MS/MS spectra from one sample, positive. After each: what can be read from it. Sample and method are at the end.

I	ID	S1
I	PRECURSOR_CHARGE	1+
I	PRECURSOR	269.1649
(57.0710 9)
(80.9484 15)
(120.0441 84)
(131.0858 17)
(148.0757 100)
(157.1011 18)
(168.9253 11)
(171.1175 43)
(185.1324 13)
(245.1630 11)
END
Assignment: Assigned ions: 185.1324 C14H17+, 171.1175 C13H15+, 157.1011 C12H13+, 148.0757 C9H10NO+, 131.0858 C10H11+, 120.0441 C7H6NO+. Likely 1,3-diethyldiphenylurea, CCN(C(=O)N(CC)c1ccccc1)c1ccccc1 (C17H20N2O, [M+H]+). Class: Benzene and substituted derivatives. tR 352 s.
Ranked candidates for C17H20N2O [M+H]+: 88% 1,3-diethyldiphenylurea, CCN(C(=O)N(CC)c1ccccc1)c1ccccc1; 12% other

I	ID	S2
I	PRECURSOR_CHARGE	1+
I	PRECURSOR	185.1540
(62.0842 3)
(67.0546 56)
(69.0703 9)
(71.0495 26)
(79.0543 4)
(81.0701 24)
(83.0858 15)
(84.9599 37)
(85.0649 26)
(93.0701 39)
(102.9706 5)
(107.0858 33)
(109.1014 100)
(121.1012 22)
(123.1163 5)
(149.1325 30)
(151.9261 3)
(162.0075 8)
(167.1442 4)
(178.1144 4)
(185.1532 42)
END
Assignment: Losses from the precursor: 2 H2O to 149.1325. Assigned ions: 109.1014 C8H13+, 107.0858 C8H11+, 93.0701 C7H9+, 67.0546 C5H7+. C11H21O2+; most likely C11H20O2 as [M+H]+. No structure assigned. tR 260 s.

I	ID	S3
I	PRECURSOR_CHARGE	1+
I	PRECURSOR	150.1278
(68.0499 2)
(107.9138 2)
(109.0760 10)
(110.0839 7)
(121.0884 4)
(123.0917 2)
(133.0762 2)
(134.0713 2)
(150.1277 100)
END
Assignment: The ion is C10H16N+. tR 533 s.

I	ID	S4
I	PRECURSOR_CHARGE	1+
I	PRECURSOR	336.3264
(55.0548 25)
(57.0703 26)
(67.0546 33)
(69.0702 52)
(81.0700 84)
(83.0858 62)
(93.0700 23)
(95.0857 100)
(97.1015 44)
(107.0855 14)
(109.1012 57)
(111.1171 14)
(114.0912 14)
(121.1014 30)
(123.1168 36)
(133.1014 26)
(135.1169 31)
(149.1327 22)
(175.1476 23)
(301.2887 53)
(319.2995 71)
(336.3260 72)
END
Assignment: Losses from the precursor: NH3 to 319.2995, H2O + NH3 to 301.2887. Assigned ions: 319.2995 C22H39O+, 301.2887 C22H37+, 109.1012 C8H13+, 95.0857 C7H11+, 83.0858 C6H11+, 81.0700 C6H9+. A weak lead: FA 22:2 amide, C22H41NO, [M+H]+. tR 430 s.

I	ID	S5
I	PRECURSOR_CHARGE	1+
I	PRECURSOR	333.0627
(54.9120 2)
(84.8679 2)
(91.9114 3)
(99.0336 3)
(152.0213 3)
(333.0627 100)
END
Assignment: Best ion formula, uncertain: C12H14N4NaO4S+. tR 219 s.

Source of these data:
Species: Mus musculus
Instrument: Q Exactive
Study design: Male C57BL/6N mice were immunized with heat-killed Mycobacterium vaccae or vehicle, then exposed to normal light:dark cycles or chronic disruption of rhythms, followed by acute social defeat or home cage control. Plasma metabolome was profiled by LC-MS/MS on day 64.
Setting: chronic disruption of rhythms
Latitude and longitude as deposited: 40.10 N, 107.25 W
Method: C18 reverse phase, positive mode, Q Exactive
Strain: C57BL/6N
Treatment: vehicle (borate-buffered saline)
Time: day 64
Material: blood plasma
Social defeat: yes
Dataset: ONR Primary - plasma
